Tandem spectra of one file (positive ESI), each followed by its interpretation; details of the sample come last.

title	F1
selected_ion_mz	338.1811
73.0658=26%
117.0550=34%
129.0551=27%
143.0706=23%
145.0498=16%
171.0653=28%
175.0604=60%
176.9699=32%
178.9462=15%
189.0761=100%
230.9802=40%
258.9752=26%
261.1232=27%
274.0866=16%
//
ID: Low-mass fragments fit 117.0550 C5H9O3+, 73.0658 C4H9O+. No formula scored well. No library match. Observed at 2.3 min.

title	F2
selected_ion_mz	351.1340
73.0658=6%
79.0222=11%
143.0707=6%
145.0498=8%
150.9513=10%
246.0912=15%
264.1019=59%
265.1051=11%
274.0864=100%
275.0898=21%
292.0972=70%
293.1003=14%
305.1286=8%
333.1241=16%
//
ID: Mass differences fit H2O to 333.1241. Low-mass fragments fit 73.0658 C4H9O+. No formula scored well. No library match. Observed at 2.2 min.

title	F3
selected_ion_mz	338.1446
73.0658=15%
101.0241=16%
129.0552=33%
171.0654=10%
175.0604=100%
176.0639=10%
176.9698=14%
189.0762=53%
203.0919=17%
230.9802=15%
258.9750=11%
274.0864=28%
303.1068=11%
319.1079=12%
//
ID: Best ion formula, uncertain: C13H24NO9+. Observed at 2.2 min.
Annotated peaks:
- 303.1068 = C13H19O8+
- 203.0919 = C9H15O5+
- 189.0762 = C8H13O5+
- 175.0604 = C7H11O5+
- 171.0654 = C8H11O4+
- 129.0552 = C6H9O3+
- 101.0241 = C4H5O3+
- 73.0658 = C4H9O+

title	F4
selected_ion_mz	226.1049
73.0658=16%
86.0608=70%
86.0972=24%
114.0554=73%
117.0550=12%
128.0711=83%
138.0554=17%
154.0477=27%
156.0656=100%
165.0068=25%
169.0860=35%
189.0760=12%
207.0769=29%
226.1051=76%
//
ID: Best ion formula, uncertain: C9H17NNaO4+. Another ion of the same compound would help confirm this. Observed at 2.2 min.
Annotated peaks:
- 226.1051 = precursor
- 169.0860 = C9H13O3+
- 156.0656 = C7H10NO3+
- 154.0477 = C5H9NNaO3+
- 138.0554 = C7H8NO2+
- 128.0711 = C6H10NO2+
- 117.0550 = C5H9O3+
- 114.0554 = C5H8NO2+
- 86.0972 = C5H12N+
- 86.0608 = C4H8NO+
- 73.0658 = C4H9O+

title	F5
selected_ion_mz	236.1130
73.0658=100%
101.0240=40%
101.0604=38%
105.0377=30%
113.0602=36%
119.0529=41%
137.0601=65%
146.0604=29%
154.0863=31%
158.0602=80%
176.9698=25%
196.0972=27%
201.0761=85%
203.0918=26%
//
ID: Best ion formula, uncertain: C9H18NO6+. Observed at 2.2 min.
Annotated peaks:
- 201.0761 = C9H13O5+
- 154.0863 = C8H12NO2+
- 137.0601 = C8H9O2+
- 113.0602 = C6H9O2+
- 101.0604 = C5H9O2+
- 101.0240 = C4H5O3+
- 73.0658 = C4H9O+

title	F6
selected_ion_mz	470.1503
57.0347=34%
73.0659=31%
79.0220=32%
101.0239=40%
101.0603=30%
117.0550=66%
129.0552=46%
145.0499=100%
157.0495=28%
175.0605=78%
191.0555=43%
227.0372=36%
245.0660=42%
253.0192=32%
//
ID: Ranked ion formulas (unconfirmed): C17H28NO14+, score 0.79; C21H28NO9S+, score 0.09. Assuming C17H28NO14+: main product ions: 253.0192 C7H9O10+, 245.0660 C10H13O7+, 191.0555 C7H11O6+, 175.0605 C7H11O5+, 157.0495 C7H9O4+, 145.0499 C6H9O4+, 129.0552 C6H9O3+, 117.0550 C5H9O3+, 101.0603 C5H9O2+, 101.0239 C4H5O3+, 73.0659 C4H9O+, 57.0347 C3H5O+. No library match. Observed at 2.1 min.

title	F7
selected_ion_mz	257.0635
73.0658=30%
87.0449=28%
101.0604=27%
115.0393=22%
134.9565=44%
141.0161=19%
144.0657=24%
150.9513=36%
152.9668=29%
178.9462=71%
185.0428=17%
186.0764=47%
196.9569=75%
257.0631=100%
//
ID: Low-mass fragments fit 115.0393 C5H7O3+, 101.0604 C5H9O2+, 87.0449 C4H7O2+, 73.0658 C4H9O+. No formula scored well. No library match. Observed at 2.2 min.

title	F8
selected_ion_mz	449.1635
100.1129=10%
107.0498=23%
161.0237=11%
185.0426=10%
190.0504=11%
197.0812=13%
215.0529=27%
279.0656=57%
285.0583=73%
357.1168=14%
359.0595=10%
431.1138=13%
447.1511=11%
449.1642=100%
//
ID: Low-mass fragments fit 100.1129 C6H14N+. Ranked ion formulas (unconfirmed): C24H25N4O3S+, score 0.10. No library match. Observed at 2.2 min.

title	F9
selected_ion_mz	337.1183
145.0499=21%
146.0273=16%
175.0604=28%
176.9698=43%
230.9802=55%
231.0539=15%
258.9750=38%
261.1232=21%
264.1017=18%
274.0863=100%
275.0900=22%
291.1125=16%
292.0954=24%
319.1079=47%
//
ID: Best ion formula, uncertain: C19H17N2O4+. Observed at 2.1 min.
Annotated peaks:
- 319.1079 = C19H15N2O3+
- 291.1125 = C18H15N2O2+
- 274.0863 = C18H12NO2+
- 264.1017 = C17H14NO2+
- 231.0539 = C12H9NO4+•
- 145.0499 = C6H9O4+

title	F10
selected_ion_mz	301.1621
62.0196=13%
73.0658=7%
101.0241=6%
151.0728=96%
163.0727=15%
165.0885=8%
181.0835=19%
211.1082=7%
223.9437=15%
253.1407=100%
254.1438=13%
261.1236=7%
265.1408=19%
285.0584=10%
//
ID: Low-mass fragments fit 101.0241 C4H5O3+, 73.0658 C4H9O+. No formula scored well. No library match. Observed at 2.3 min.

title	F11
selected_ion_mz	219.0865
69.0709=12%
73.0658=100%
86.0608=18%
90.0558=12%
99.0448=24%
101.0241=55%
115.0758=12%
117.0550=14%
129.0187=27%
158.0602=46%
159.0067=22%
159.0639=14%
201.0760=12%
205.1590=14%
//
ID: Likely formula C9H14O6 ([M+H]+, ion C9H15O6+). Observed at 2.2 min.
Annotated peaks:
- 201.0760 = C9H13O5+
- 129.0187 = C5H5O4+
- 117.0550 = C5H9O3+
- 115.0758 = C6H11O2+
- 101.0241 = C4H5O3+
- 99.0448 = C5H7O2+
- 73.0658 = C4H9O+
- 69.0709 = C5H9+

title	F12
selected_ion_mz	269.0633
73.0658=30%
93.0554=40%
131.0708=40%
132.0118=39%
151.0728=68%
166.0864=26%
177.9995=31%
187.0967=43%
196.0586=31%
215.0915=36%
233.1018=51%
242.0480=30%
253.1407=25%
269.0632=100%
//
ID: Low-mass fragments fit 93.0554 C3H9O3+, 73.0658 C4H9O+. No formula scored well. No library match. Observed at 2.2 min.

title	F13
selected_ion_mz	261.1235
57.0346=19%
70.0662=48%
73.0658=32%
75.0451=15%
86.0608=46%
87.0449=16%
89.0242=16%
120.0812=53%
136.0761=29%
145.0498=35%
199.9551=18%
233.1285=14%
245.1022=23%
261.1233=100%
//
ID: Likely formula C14H16N2O3 ([M+H]+, ion C14H17N2O3+). Observed at 2.2 min.
Annotated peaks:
- 261.1233 = precursor
- 233.1285 = C13H17N2O2+
- 136.0761 = C8H10NO+
- 120.0812 = C8H10N+
- 89.0242 = C3H5O3+
- 87.0449 = C4H7O2+
- 86.0608 = C4H8NO+
- 75.0451 = C3H7O2+
- 73.0658 = C4H9O+
- 70.0662 = C4H8N+
- 57.0346 = C3H5O+
Ranked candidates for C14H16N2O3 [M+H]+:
- cyclo(tyrosyl-prolyl), O=C1NC(Cc2ccc(O)cc2)C(=O)N2CCCC12 0.32
- 2-(but-2-ynylcarbamoylamino)-3-phenylpropanoic acid, CC#CCNC(=O)NC(Cc1ccccc1)C(=O)O 0.03
- something else 0.65

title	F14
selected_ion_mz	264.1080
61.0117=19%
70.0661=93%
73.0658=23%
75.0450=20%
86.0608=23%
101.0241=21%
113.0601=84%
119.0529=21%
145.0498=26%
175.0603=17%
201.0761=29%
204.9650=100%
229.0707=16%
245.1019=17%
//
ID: Low-mass fragments fit 101.0241 C4H5O3+, 86.0608 C4H8NO+, 75.0450 C3H7O2+, 73.0658 C4H9O+, 70.0661 C4H8N+. Commonly read as 70.0661 (proline immonium), though other structures fit. No formula scored well. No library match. Observed at 2.2 min.

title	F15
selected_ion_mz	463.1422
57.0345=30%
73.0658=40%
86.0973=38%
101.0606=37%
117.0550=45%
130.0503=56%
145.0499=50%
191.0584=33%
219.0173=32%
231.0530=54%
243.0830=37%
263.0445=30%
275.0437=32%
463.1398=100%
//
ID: Low-mass fragments fit 130.0503 C5H8NO3+, 117.0550 C5H9O3+, 101.0606 C5H9O2+, 86.0973 C5H12N+, 73.0658 C4H9O+, 57.0345 C3H5O+. Commonly read as 86.0973 (leucine or isoleucine immonium), though other structures fit. No formula scored well. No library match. Observed at 2.2 min.

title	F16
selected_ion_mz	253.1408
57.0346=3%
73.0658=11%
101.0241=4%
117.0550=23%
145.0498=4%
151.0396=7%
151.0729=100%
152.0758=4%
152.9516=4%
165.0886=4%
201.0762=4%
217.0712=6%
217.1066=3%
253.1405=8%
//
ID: Low-mass fragments fit 117.0550 C5H9O3+, 73.0658 C4H9O+. No formula scored well. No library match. Observed at 2.2 min.

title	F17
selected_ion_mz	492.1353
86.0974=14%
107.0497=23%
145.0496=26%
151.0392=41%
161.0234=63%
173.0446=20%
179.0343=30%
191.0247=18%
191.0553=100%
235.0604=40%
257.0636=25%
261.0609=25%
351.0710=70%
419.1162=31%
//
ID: Low-mass fragments fit 86.0974 C5H12N+. No formula scored well. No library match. Observed at 2.3 min.

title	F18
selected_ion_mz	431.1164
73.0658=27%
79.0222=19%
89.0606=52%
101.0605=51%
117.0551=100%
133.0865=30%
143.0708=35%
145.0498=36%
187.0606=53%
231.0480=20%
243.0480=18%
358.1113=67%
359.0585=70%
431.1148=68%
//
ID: Low-mass fragments fit 117.0551 C5H9O3+, 101.0605 C5H9O2+, 89.0606 C4H9O2+, 73.0658 C4H9O+. Commonly read as 89.0606 (polyethylene glycol unit), though other structures fit. Ranked ion formulas (unconfirmed): C22H23O7S+, score 0.23. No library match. Observed at 2.3 min.

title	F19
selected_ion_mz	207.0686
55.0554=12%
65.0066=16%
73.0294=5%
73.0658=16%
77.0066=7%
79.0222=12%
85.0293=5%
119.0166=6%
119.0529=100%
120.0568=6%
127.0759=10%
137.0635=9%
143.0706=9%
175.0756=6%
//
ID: Best ion formula, uncertain: C8H15O4S+. Observed at 2.1 min.
Annotated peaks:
- 137.0635 = C5H13O2S+
- 127.0759 = C7H11O2+
- 119.0529 = C5H11OS+
- 119.0166 = C4H7O2S+
- 85.0293 = C4H5O2+
- 79.0222 = C2H7OS+
- 77.0066 = C2H5OS+
- 73.0658 = C4H9O+
- 73.0294 = C3H5O2+
- 65.0066 = CH5OS+
- 55.0554 = C4H7+

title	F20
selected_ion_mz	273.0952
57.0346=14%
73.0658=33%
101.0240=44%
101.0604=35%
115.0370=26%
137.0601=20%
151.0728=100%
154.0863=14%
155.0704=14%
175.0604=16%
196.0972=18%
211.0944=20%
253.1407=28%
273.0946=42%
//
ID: Low-mass fragments fit 101.0604 C5H9O2+, 101.0240 C4H5O3+, 73.0658 C4H9O+, 57.0346 C3H5O+. Ranked ion formulas (unconfirmed): C10H18NaO7+, score 0.14. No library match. Observed at 2.2 min.

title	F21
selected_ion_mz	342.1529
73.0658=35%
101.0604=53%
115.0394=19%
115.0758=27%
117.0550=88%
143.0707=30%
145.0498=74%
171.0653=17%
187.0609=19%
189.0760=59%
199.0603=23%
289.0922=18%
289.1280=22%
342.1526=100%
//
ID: Low-mass fragments fit 117.0550 C5H9O3+, 115.0394 C5H7O3+, 101.0604 C5H9O2+, 73.0658 C4H9O+. Ranked ion formulas (unconfirmed): C16H24NO7+, score 0.26. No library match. Observed at 2.3 min.

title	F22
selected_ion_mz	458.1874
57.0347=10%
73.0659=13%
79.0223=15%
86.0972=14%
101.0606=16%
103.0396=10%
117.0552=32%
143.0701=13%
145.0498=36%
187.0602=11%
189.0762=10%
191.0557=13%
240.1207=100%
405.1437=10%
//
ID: Low-mass fragments fit 117.0552 C5H9O3+, 103.0396 C4H7O3+, 101.0606 C5H9O2+, 86.0972 C5H12N+, 73.0659 C4H9O+, 57.0347 C3H5O+. No formula scored well. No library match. Observed at 2.3 min.

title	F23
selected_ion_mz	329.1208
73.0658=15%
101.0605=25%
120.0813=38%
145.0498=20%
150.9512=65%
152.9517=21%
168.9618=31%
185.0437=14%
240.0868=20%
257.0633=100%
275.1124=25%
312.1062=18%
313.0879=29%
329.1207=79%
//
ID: Low-mass fragments fit 120.0813 C8H10N+, 101.0605 C5H9O2+, 73.0658 C4H9O+. Commonly read as 120.0813 (phenylalanine immonium), though other structures fit. No formula scored well. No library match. Observed at 2.2 min.

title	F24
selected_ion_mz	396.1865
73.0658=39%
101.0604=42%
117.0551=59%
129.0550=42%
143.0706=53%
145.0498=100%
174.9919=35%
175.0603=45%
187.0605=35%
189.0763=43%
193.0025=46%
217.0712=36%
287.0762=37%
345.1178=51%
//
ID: Best ion formula, uncertain: C16H30NO10+. Another ion of the same compound would help confirm this. Observed at 2.1 min.
Annotated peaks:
- 217.0712 = C9H13O6+
- 189.0763 = C8H13O5+
- 187.0605 = C8H11O5+
- 175.0603 = C7H11O5+
- 145.0498 = C6H9O4+
- 129.0550 = C6H9O3+
- 117.0551 = C5H9O3+
- 101.0604 = C5H9O2+
- 73.0658 = C4H9O+

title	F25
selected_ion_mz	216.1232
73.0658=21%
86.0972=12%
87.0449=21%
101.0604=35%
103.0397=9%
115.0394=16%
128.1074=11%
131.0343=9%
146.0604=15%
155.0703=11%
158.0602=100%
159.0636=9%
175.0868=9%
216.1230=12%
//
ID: Best ion formula, uncertain: C10H18NO4+. Observed at 2.1 min.
Annotated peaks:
- 216.1230 = precursor
- 155.0703 = C8H11O3+
- 146.0604 = C9H8NO+
- 131.0343 = C5H7O4+
- 128.1074 = C7H14NO+
- 115.0394 = C5H7O3+
- 103.0397 = C4H7O3+
- 101.0604 = C5H9O2+
- 87.0449 = C4H7O2+
- 86.0972 = C5H12N+
- 73.0658 = C4H9O+

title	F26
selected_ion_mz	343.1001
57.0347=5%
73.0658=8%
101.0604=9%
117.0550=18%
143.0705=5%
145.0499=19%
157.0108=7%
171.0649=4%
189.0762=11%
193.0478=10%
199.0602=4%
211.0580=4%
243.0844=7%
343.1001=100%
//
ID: Mass differences fit C5H8O4 to 211.0580. Low-mass fragments fit 117.0550 C5H9O3+, 101.0604 C5H9O2+, 73.0658 C4H9O+, 57.0347 C3H5O+. No formula scored well. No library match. Observed at 2.2 min.

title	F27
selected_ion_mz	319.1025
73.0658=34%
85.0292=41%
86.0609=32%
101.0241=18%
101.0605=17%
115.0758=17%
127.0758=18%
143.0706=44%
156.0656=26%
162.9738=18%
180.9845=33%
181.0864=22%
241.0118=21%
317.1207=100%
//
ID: Best ion formula, uncertain: C13H19O9+. Observed at 2.3 min.

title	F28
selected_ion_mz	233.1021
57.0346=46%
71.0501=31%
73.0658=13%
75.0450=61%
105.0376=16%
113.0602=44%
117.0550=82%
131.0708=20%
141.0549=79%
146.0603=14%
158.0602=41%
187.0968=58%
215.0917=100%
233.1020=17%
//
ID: Best ion formula, uncertain: C10H17O6+. Observed at 2.2 min.
Annotated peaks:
- 233.1020 = precursor
- 215.0917 = C10H15O5+
- 187.0968 = C9H15O4+
- 141.0549 = C7H9O3+
- 131.0708 = C6H11O3+
- 117.0550 = C5H9O3+
- 113.0602 = C6H9O2+
- 75.0450 = C3H7O2+
- 73.0658 = C4H9O+
- 71.0501 = C4H7O+
- 57.0346 = C3H5O+

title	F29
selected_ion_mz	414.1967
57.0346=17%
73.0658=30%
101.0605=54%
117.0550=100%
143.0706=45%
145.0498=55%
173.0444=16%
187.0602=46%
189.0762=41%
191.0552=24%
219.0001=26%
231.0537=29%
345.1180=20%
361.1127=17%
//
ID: Likely formula C16H28O11 ([M+NH4]+, ion C16H32NO11+). Observed at 2.1 min.
Annotated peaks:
- 219.0001 = C3H7O11+
- 191.0552 = C7H11O6+
- 189.0762 = C8H13O5+
- 187.0602 = C8H11O5+
- 173.0444 = C7H9O5+
- 145.0498 = C6H9O4+
- 117.0550 = C5H9O3+
- 101.0605 = C5H9O2+
- 73.0658 = C4H9O+
- 57.0346 = C3H5O+

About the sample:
Species: Fusarium fujikuroi
MS platform: Q Exactive
Study design: Fusarium fujikuroi was grown in high- or low-nitrogen ICI medium, with or without conditioned medium from Ralstonia solanacearum GMI1000 or its ralsolamycin-deficient ΔrmyA mutant. The study asks how the bacterial lipopeptide ralsolamycin changes fungal secondary metabolite production.
This injection: treatment: conditioned medium of R. solanacearum ΔrmyA mutant (no ralsolamycin); medium: high-nitrogen ICI medium (60 mM NH4NO3); material: culture extract
Dataset: Fusarium
